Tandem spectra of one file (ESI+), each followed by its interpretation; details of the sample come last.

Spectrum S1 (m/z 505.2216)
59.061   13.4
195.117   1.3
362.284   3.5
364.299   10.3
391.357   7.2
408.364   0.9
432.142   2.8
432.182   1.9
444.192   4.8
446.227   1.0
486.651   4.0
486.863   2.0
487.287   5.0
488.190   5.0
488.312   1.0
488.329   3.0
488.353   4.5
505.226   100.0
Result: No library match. No confident formula. Mass differences fit NH3 to 488.190. Fragments with one fitting formula: 59.061 C2H7N2+. Eluted at 84 s.

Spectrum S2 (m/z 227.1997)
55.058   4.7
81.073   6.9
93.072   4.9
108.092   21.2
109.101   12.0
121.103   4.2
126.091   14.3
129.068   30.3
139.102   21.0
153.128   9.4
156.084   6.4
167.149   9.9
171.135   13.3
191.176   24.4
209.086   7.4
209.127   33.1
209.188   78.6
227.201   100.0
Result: Ion formula probably C14H27O2+. Eluted at 86 s.

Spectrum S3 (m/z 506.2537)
105.069   14.9 <C8H9+>
249.110   12.6 <C14H17O4+>
365.268   57.6
369.172   12.4 <C25H23NO2+•>
383.146   3.1
489.229   100.0 <C30H33O6+ (NH3 lost)>
Result: Ion formula probably C30H36NO6+. Confidence 0.57. Eluted at 87 s.

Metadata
Organism: Mus musculus
Sample metadata: strain: C57BL/6; treatment: control diet; material: sciatic nerve; time: 24 weeks of age
Dataset: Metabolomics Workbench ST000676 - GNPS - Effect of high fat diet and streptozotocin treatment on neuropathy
